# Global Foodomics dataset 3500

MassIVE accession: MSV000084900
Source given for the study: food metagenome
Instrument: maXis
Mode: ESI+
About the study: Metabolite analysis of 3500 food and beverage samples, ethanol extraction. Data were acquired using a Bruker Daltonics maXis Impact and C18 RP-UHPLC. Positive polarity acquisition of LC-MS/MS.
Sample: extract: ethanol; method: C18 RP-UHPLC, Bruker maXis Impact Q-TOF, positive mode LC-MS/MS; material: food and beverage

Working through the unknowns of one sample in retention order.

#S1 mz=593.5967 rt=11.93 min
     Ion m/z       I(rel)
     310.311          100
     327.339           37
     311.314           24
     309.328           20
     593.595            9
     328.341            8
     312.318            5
[M+H]+ of C38H76N2O2; probably CCCCCCCCCCCCCCCCCC(=O)NCCNC(=O)CCCCCCCCCCCCCCCCC or a near isomer. (p = 0.75).
Annotated peaks: 593.595: C38H77N2O2+ (precursor) | 327.339: C20H43N2O+ | 310.311: C20H40NO+ | 309.328: C20H41N2+
Ranked candidates for C38H76N2O2 [M+H]+: CCCCCCCCCCCCCCCCCC(=O)NCCNC(=O)CCCCCCCCCCCCCCCCC: 0.75 | not listed: 0.25

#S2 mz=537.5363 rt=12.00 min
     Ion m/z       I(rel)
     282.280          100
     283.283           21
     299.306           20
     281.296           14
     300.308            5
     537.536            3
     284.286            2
[M+H]+ of C34H68N2O2; a weak lead is N-[2-(hexadecanoylamino)ethyl]hexadecanamide, CCCCCCCCCCCCCCCC(=O)NCCNC(=O)CCCCCCCCCCCCCCC or something close to it. (p = 0.68).
Annotated peaks: 537.536: C34H69N2O2+ (precursor) | 299.306: C18H39N2O+ | 282.280: C18H36NO+ | 281.296: C18H37N2+
Ranked candidates for C34H68N2O2 [M+H]+: N-[2-(hexadecanoylamino)ethyl]hexadecanamide, CCCCCCCCCCCCCCCC(=O)NCCNC(=O)CCCCCCCCCCCCCCC: 0.68 | not listed: 0.32

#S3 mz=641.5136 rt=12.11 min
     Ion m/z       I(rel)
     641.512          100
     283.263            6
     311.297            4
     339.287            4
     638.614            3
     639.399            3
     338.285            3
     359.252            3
Ion formula probably C39H70NaO5+.
Annotated peaks: 641.512: C39H70NaO5+ (precursor) | 339.287: C19H40NaO3+ | 311.297: C20H39O2+ | 283.263: C18H35O2+
